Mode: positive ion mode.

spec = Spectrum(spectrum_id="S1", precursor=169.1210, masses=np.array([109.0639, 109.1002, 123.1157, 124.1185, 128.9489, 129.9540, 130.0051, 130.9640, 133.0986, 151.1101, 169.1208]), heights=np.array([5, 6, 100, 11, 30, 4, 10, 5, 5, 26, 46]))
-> Best ion formula, uncertain: C10H17O2+. This ion alone may not settle the call. Eluted at 6.4 min.

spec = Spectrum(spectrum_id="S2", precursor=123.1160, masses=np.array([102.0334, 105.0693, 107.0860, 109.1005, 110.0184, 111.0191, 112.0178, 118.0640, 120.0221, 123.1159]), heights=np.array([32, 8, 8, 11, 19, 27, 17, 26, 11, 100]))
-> Best ion formula, uncertain: C9H15+. Possibly formed in the source. Much of the strong signal is not assigned to this ion. Eluted at 6.4 min.

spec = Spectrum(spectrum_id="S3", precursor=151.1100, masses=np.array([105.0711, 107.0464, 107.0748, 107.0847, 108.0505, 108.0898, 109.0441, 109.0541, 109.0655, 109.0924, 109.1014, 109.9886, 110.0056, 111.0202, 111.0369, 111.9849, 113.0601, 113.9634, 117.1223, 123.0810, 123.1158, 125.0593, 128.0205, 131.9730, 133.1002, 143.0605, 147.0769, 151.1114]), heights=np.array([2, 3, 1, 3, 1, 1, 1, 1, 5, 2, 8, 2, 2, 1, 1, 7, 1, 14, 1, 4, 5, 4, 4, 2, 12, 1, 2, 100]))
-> Ion formula C10H15O+; adduct and structure open. Eluted at 6.5 min.

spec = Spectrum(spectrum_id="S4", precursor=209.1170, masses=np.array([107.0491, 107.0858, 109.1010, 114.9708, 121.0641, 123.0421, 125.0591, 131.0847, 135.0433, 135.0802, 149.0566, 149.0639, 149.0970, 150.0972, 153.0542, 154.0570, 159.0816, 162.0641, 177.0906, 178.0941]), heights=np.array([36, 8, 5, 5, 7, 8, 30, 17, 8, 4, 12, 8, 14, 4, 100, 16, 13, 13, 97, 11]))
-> Likely formula C12H16O3 ([M+H]+, ion C12H17O3+). (p = 0.79). Eluted at 6.5 min.
Chance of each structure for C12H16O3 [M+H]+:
- Primin, CCCCCC1=CC(=O)C=C(OC)C1=O: 6%
- 6-methoxy-2,2-dimethyl-3,4-dihydrochromen-7-ol, COc1cc2c(cc1O)OC(C)(C)CC2: 4%
- 2-methoxy-5-pentylcyclohexa-2,5-diene-1,4-dione, CCCCCC1=CC(=O)C(OC)=CC1=O: 3%
- other: 87%
Peak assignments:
- m/z 107.0491 C7H7O+ (C5H10O2 lost)
- m/z 107.0858 C8H11+ (C4H6O3 lost)
- m/z 109.1010 C8H13+ (C4H4O3 lost)
- m/z 125.0591 C7H9O2+ (C5H8O lost)
- m/z 131.0847 C10H11+ (C2H6O3 lost)
- m/z 135.0433 C8H7O2+ (C4H10O lost)
- m/z 135.0802 C9H11O+ (C3H6O2 lost)
- m/z 149.0970 C10H13O+ (C2H4O2 lost)
- m/z 153.0542 C8H9O3+ (C4H8 lost)
- m/z 177.0906 C11H13O2+ (CH4O lost)

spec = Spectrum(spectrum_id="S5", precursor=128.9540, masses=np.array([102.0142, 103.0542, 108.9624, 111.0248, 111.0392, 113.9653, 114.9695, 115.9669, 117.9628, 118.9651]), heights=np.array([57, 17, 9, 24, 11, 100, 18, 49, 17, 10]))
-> Likely inorganic or metal-containing ion. (p = 0.65). Eluted at 6.9 min.

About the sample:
Species named by the depositors: Fungus from Brazilian amazon
MS platform: Xevo G2-S QTof
Study design: Metabolomic profiling of fungal isolates from the Brazilian Amazon. Each run is a different isolate extract, with no designed comparison between conditions.
Setting: Brazilian Amazon
Method: Xevo G2-S QTof
Study: Metabolomic of Fungus from Brazilian amazon
Tags: Brazilian amazon
